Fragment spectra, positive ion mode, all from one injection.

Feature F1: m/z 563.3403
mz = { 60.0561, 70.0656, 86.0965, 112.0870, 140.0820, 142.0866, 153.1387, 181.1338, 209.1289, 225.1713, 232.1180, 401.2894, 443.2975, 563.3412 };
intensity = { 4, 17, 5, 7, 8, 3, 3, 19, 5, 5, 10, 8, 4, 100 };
assignment = ["", "C4H8N+", "C5H12N+", "C5H10N3+", "C6H10N3O+", "C7H12NO2+", "C9H17N2+", "C10H17N2O+", "C11H17N2O2+", "C11H21N4O+", "", "", "", "C24H47N6O9+ precursor"]
Best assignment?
Ion C24H47N6O9+, likely [M+H]+ of C24H46N6O9; structure open. (p = 0.83). Retention time: 104 s.

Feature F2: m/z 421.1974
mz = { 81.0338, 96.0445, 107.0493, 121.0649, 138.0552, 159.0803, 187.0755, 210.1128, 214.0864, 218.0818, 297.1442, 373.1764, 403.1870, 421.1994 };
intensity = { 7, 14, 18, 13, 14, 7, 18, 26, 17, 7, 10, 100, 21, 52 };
assignment = ["C5H5O+", "C5H6NO+", "C7H7O+", "C8H9O+", "C7H8NO2+", "C11H11O+", "C12H11O2+", "C11H16NO3+", "C13H12NO2+", "C12H12NO3+", "C14H21N2O5+", "C20H25N2O5+", "C21H27N2O6+", "C21H29N2O7+ precursor"]
Best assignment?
Ion C21H29N2O7+, likely [M+H]+ of C21H28N2O7; structure open. (p = 0.81). Retention time: 105 s.

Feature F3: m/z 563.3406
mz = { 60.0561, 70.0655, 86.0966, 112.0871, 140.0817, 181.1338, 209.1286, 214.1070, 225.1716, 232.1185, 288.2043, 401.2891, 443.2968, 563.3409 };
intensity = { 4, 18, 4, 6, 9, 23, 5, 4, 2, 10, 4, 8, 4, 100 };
assignment = ["", "C4H8N+", "C5H12N+", "C5H10N3+", "C6H10N3O+", "C10H17N2O+", "C11H17N2O2+", "", "C11H21N4O+", "", "C12H26N5O3+", "", "", "C24H47N6O9+ precursor"]
Annotation?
Ion C24H47N6O9+, likely [M+H]+ of C24H46N6O9; structure open. (p = 0.83). Retention time: 108 s.

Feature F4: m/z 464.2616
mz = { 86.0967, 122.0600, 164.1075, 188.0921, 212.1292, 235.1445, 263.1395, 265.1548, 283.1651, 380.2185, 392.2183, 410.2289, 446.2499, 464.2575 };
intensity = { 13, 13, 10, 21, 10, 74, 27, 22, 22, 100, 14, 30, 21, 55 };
assignment = ["C5H12N+", "C7H8NO+", "C10H14NO+", "C8H14NO4+", "C11H18NO3+", "C13H19N2O2+", "", "", "C14H23N2O4+", "C19H30N3O5+", "C20H30N3O5+", "C20H32N3O6+", "C20H36N3O8+", "C20H38N3O9+ precursor"]
Best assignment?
Ion C20H38N3O9+, likely [M+H]+ of C20H37N3O9; structure open. Class: Carboxylic acids and derivatives. A better scan would help confirm this. (p = 0.91). Retention time: 110 s.
Ranked candidates for C20H37N3O9 [M+H]+: CC(C)CC(NCC(=O)C(O)C(O)C(O)CO)C(=O)NC(CC(C)C)C(=O)NCC(=O)O (in silico): 10% | none of these: 90%

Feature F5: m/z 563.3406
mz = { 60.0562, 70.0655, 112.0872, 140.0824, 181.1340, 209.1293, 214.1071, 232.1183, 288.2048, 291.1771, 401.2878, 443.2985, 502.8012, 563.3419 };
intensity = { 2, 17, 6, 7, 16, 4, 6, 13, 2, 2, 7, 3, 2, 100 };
assignment = ["", "C4H8N+", "C5H10N3+", "C6H10N3O+", "C10H17N2O+", "C11H17N2O2+", "", "", "", "", "C18H37N6O4+", "", "", "C24H47N6O9+ precursor"]
What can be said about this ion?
Ion C24H47N6O9+, likely [M+H]+ of C24H46N6O9; structure open. (p = 0.81). Retention time: 113 s.

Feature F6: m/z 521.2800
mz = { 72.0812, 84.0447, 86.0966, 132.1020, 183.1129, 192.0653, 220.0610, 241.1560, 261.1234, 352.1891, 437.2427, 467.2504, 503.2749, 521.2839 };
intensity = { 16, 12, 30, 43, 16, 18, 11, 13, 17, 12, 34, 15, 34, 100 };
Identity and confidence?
Mass differences fit 3 H2O to 467.2504. By mass alone: 86.0966 C5H12N+, 84.0447 C4H6NO+, 72.0812 C4H10N+. Retention time: 115 s.

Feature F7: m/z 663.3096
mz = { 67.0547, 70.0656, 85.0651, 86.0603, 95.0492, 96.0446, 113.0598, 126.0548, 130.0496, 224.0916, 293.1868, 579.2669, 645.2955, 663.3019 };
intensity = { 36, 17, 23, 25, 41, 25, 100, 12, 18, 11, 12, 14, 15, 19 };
assignment = ["C5H7+", "C4H8N+", "C5H9O+", "C4H8NO+", "C6H7O+", "C5H6NO+", "C6H9O2+", "C6H8NO2+", "C5H8NO3+", "C11H14NO4+", "C16H25N2O3+", "", "C28H45N4O13+", "C28H47N4O14+ precursor"]
What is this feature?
Ion C28H47N4O14+, likely [M+H]+ of C28H46N4O14; structure open. (p = 0.77). Retention time: 116 s.

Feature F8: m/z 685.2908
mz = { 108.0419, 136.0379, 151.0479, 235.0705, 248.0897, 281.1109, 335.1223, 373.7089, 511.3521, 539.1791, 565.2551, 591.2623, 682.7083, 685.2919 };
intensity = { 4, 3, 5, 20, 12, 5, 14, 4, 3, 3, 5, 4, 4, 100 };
assignment = ["", "C5H7NNaO2+", "", "", "", "", "", "", "", "", "", "", "", "C28H46N4NaO14+ precursor"]
Which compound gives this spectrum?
Ion C28H46N4NaO14+, likely [M+Na]+ of C28H46N4O14; structure open. Another ion of the same compound would help confirm this. (p = 0.71). Retention time: 118 s.

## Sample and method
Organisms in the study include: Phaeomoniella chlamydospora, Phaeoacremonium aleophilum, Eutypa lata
Mass spectrometer: Q Exactive
Study design: Non-targeted metabolomics of extracts from cultures of grapevine trunk disease fungi, aimed at detecting siderophores. Runs include culture extracts, blanks and pooled QC samples.
Material: fungal culture extract
Project: Fungal Siderophores
